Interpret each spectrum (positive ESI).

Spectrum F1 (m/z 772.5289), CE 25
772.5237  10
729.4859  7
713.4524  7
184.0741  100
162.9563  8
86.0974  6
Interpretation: Tentative composition C43H76NNaO7P+. This scan alone may not settle the call. Confidence 0.75. The spectrum may be mixed. Eluted at 10.0 min.
Peak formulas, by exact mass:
- 86.0974 C5H12N+
- 772.5237 C43H76NNaO7P+ (precursor)

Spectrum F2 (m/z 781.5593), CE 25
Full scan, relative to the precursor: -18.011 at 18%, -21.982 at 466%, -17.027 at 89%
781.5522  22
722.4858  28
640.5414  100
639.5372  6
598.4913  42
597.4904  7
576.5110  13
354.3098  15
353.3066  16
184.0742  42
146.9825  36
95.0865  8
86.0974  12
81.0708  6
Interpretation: Tentative composition C44H79NO8P+. The selected precursor is its M+1 isotope peak. Confidence 0.76. Eluted at 10.0 min.

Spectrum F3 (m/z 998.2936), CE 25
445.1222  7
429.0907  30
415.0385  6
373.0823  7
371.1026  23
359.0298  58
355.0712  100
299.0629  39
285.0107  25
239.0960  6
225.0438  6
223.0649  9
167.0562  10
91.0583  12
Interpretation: Likely siloxane background ion. Confidence 0.95. Eluted at 10.0 min.

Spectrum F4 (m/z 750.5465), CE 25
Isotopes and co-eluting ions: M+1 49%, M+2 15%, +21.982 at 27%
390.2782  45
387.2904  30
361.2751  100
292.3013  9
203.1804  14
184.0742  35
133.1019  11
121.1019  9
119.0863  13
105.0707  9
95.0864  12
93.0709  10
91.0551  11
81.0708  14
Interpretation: The ion is C43H77NO7P+. Confidence 1.00. Eluted at 10.1 min.
Peak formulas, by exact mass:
- 81.0708 C6H9+
- 91.0551 C7H7+
- 93.0709 C7H9+
- 95.0864 C7H11+
- 105.0707 C8H9+
- 119.0863 C9H11+
- 121.1019 C9H13+
- 133.1019 C10H13+
- 184.0742 C5H15NO4P+
- 203.1804 C15H23+
- 292.3013 C20H38N+
- 390.2782 C24H38O4+•

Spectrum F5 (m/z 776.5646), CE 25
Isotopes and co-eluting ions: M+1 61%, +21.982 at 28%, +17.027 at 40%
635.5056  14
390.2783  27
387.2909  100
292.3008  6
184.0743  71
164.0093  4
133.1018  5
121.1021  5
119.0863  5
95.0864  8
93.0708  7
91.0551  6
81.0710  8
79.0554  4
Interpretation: The ion is C45H79NO7P+. Confidence 1.00. Eluted at 10.1 min.
Peak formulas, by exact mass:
- 79.0554 C6H7+
- 81.0710 C6H9+
- 91.0551 C7H7+
- 93.0708 C7H9+
- 95.0864 C7H11+
- 119.0863 C9H11+
- 121.1021 C9H13+
- 133.1018 C10H13+
- 184.0743 C5H15NO4P+
- 390.2783 C24H38O4+•
- 635.5056 C35H72O7P+

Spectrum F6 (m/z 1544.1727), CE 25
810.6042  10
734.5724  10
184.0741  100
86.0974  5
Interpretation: Tentative composition C86H165N2O16P2+. Eluted at 10.1 min.
Peak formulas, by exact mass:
- 86.0974 C5H12N+
- 184.0741 C5H15NO4P+

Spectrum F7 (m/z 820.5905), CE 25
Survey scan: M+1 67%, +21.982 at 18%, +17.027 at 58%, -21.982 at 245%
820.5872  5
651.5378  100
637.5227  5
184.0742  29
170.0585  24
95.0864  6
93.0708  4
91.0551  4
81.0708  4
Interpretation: Tentatively CCC=CCC=CCC=CCC=CCC=CCC=CCCC(=O)OC(COC(=O)CCCCCCCCCCCCCCCCC)COP(=O)(O)OCCN(C)C or a related isomer (C47H82NO8P, [M+H]+). Confidence 0.53. Eluted at 10.1 min.
Peak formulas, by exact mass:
- 81.0708 C6H9+
- 91.0551 C7H7+
- 93.0708 C7H9+
- 95.0864 C7H11+
- 170.0585 C4H13NO4P+
- 184.0742 C5H15NO4P+
- 820.5872 C47H83NO8P+ (precursor)
Possible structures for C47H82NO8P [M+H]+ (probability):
- 0.37 CCC=CCC=CCC=CCC=CCC=CCC=CCCC(=O)OC(COC(=O)CCCCCCCCCCCCCCCCC)COP(=O)(O)OCCN(C)C
- 0.29 CCC=CCC=CCC=CCC=CCC=CCC=CCCC(=O)OCC(COP(=O)(O)OCCN(C)C)OC(=O)CCCCCCCCCCCCCCCCC
- 0.05 CCC=CCC=CCC=CCC=CCCCCCCC(=O)OC(COC(=O)CCCCCCCCCC=CCC=CCCCCC)COP(=O)(O)OCCN(C)C
- 0.29 none of these

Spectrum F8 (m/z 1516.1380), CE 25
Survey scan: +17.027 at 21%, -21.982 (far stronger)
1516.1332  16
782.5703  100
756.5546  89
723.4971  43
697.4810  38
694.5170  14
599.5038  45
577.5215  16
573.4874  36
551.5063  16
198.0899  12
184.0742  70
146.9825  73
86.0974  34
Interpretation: The ion is C84H161N2O16P2+. Another ion of the same compound would help confirm this. Much of the strong signal is not assigned to this ion. Eluted at 10.1 min.

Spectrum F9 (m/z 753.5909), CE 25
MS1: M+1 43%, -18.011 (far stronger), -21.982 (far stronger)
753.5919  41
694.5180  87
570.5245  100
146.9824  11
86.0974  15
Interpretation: The ion is C41H83N2NaO6P+. Confidence 0.98. Eluted at 10.1 min.
Peak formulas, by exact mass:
- 86.0974 C5H12N+
- 694.5180 C38H74NNaO6P+ loss of C3H9N
- 753.5919 C41H83N2NaO6P+ (precursor)

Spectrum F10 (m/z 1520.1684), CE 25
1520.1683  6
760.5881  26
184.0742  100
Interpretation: Likely the lipid PC 34:1 (C42H82NO8P, [2M+H]+). Another ion of the same compound would help confirm this. Confidence 0.87. Eluted at 10.1 min.
Peak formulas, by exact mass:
- 184.0742 C5H15NO4P+
- 1520.1683 C84H165N2O16P2+ (precursor)

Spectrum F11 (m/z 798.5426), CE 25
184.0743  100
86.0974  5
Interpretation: C42H82KNO8P+; most likely C42H82NO8P as [M+K]+. No structure assigned. This scan alone may not settle the call. Confidence 0.75. The spectrum may be mixed. Eluted at 10.2 min.
Peak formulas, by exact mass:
- 86.0974 C5H12N+

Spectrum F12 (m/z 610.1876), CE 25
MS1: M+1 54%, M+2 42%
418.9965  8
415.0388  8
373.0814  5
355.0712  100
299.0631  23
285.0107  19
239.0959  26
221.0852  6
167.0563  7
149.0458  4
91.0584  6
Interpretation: Likely siloxane background ion. Confidence 0.95. Eluted at 10.2 min.

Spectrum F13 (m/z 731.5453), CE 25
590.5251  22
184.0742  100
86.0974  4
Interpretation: The ion is C40H77NO8P+. Likely class: Glycerophospholipids. The selected precursor is its M+1 isotope peak. Confidence 0.98. The spectrum may be mixed. Eluted at 10.2 min.

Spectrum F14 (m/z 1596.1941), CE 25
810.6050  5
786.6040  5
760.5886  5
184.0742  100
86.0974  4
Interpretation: Tentative composition C90H169N2O16P2+. Eluted at 10.2 min.
Peak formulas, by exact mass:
- 86.0974 C5H12N+
- 184.0742 C5H15NO4P+

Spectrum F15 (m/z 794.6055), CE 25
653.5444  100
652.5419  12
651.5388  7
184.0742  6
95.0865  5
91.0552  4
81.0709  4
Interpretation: C46H85NO7P+; most likely C46H84NO7P as [M+H]+. No structure assigned. This scan alone may not settle the call. Confidence 0.74. The spectrum may be mixed. Eluted at 10.2 min.
Peak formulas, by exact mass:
- 81.0709 C6H9+
- 91.0552 C7H7+
- 95.0865 C7H11+
- 184.0742 C5H15NO4P+
- 653.5444 C42H71NO4+•

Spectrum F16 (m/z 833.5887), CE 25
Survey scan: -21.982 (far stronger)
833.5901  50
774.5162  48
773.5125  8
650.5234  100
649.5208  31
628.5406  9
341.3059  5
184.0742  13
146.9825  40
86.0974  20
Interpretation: Tentatively the lipid PC 40:7 (C48H82NO8P, [M+H]+). The selected precursor is its M+1 isotope peak. Confidence 0.64. Eluted at 10.2 min.

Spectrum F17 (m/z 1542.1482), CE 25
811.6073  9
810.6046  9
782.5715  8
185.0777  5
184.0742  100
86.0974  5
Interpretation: Likely the lipid PC 34:1 (C42H82NO8P, [2M+Na]+). Another ion of the same compound would help confirm this. Confidence 0.87. Eluted at 10.2 min.
Peak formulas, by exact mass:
- 86.0974 C5H12N+

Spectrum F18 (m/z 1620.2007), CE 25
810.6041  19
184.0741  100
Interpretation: [2M+H]+ of PC 38:4, C46H84NO8P. Another ion of the same compound would help confirm this. Confidence 0.93. Eluted at 10.2 min.
Peak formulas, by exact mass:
- 184.0741 C5H15NO4P+

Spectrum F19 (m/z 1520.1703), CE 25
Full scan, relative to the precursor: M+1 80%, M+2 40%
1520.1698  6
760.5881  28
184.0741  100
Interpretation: Likely the lipid PC 34:1 (C42H82NO8P, [2M+H]+). Another ion of the same compound would help confirm this. Confidence 0.87. Eluted at 10.2 min.
Peak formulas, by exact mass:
- 184.0741 C5H15NO4P+
- 1520.1698 C84H165N2O16P2+ (precursor)

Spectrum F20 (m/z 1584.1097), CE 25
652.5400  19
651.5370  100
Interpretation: The ion is C90H157N2O16P2+. Another ion of the same compound would help confirm this. Much of the strong signal is not assigned to this ion. Eluted at 10.2 min.

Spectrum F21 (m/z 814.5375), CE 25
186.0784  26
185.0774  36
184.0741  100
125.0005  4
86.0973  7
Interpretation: Tentative composition C45H78NNaO8P+. Another ion of the same compound would help confirm this. Confidence 0.79. The spectrum may be mixed. Eluted at 10.3 min.
Peak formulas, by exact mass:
- 86.0973 C5H12N+

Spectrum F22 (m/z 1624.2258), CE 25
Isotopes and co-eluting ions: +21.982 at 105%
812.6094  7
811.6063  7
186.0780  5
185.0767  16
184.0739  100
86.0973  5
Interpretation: Likely the lipid PC 38:3 (C46H86NO8P, [2M+H]+). Another ion of the same compound would help confirm this. Confidence 0.74. Eluted at 10.3 min.
Peak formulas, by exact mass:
- 86.0973 C5H12N+
- 184.0739 C9H12O4+•

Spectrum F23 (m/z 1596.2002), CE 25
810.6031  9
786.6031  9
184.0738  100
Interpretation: Tentative composition C90H169N2O16P2+. Eluted at 10.3 min.
Peak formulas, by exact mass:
- 184.0738 C9H12O4+•

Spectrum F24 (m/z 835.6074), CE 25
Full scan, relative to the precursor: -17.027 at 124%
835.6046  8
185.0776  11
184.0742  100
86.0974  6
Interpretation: Tentative composition C46H86NNaO8P+. Likely class: Glycerophospholipids. The selected precursor is its M+1 isotope peak. Confidence 0.89. Eluted at 10.3 min.

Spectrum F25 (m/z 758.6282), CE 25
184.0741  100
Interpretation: Likely the lipid SM 38:2;O2 (C43H85N2O6P, [M+H]+). The selected precursor is its M+1 isotope peak. Confidence 0.88. The spectrum may be mixed. Eluted at 10.3 min.

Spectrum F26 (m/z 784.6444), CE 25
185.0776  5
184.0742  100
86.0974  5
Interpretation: Likely the lipid SM 40:3;O2 (C45H87N2O6P, [M+H]+). The selected precursor is its M+1 isotope peak. Confidence 0.90. The spectrum may be mixed. Eluted at 10.3 min.

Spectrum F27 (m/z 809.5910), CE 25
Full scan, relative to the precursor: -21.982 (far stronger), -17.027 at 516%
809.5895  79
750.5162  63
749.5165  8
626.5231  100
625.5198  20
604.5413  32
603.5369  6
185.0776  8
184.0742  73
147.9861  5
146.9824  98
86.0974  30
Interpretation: Tentatively the lipid PC 36:2 (C44H84NO8P, [M+Na]+). The selected precursor is its M+1 isotope peak. Confidence 0.67. Eluted at 10.3 min.

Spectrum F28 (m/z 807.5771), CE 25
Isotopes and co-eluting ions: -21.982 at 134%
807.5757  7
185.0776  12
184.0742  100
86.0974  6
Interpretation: Likely the lipid PC 38:6 (C46H80NO8P, [M+H]+). The selected precursor is its M+1 isotope peak. Confidence 0.86. Eluted at 10.3 min.

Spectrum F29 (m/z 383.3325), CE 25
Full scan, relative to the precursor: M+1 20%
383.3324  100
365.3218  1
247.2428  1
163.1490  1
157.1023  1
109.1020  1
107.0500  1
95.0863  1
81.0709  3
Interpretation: Tentatively 3,5-cholestadien-7-one, CC(C)CCCC(C)C1CCC2C3C(=O)C=C4C=CCCC4(C)C3CCC12C (C27H42O, [M+H]+). Confidence 0.51. Eluted at 10.3 min.
Peak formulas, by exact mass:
- 81.0709 C6H9+
- 95.0863 C7H11+
- 107.0500 C7H7O+
- 109.1020 C8H13+
- 157.1023 C12H13+
- 163.1490 C12H19+
- 383.3324 C27H43O+ (precursor)
Possible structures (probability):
- 0.51 3,5-cholestadien-7-one, CC(C)CCCC(C)C1CCC2C3C(=O)C=C4C=CCCC4(C)C3CCC12C as [M+H]+
- 0.13 CC(C)CCCC(C)C1CCC2C3=CC=C4CC(=O)CCC4(C)C3CCC21C as [M+H]+
- 0.04 7-Oxocholesterol, CC(C)CCCC(C)C1CCC2C3C(=O)C=C4CC(O)CCC4(C)C3CCC12C as [M+H-H2O]+
- 0.04 CC(C)CCCC(C)C1CCC2C3C(C=O)=C4C=CCCC4(C)C3CCC12C as [M+H]+
- 0.28 none of these

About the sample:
MS platform: Thermo Q Exactive Plus Orbitrap
Study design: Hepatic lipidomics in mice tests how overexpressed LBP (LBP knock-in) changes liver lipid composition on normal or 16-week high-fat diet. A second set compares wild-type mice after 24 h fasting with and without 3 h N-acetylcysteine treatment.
Sample metadata: method: positive mode, reversed phase C18; run type: pooled QC; chromatography: Reversed phase; ACQUITY UPLC CSH C18 (100 x 2.1mm,1.7um); material: Liver
Data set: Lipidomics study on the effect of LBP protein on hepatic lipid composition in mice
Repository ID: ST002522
